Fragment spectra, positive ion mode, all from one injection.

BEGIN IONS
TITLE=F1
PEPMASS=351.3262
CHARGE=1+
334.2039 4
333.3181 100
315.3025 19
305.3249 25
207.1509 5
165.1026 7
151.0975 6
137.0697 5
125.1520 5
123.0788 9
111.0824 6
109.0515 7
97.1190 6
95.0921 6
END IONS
Ion formula probably C23H43O2+. RT = 44.2 min

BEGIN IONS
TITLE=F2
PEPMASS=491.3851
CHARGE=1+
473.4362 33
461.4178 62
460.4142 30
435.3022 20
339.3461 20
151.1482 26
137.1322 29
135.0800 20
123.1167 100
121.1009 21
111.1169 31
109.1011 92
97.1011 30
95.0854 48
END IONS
Fragments with one fitting formula: 151.1482 C11H19+, 137.1322 C10H17+, 123.1167 C9H15+, 121.1009 C9H13+, 111.1169 C8H15+, 109.1011 C8H13+, 97.1011 C7H13+, 95.0854 C7H11+. RT = 44.2 min

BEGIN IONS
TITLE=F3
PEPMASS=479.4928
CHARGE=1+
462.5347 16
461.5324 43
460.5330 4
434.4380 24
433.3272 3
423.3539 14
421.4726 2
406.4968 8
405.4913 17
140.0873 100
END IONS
Neutral losses: C2H7N to 434.4380, C2H2O3 to 405.4913. RT = 44.3 min

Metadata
Organism or sample type: Homo sapiens
MS platform: LTQ Orbitrap Velos
Sample: method: lipidomics LC-MS/MS positive mode, HSS T3 column, LTQ Orbitrap Velos; time: 36 h; treatment: mock infection; material: primary human airway epithelial cells
Dataset: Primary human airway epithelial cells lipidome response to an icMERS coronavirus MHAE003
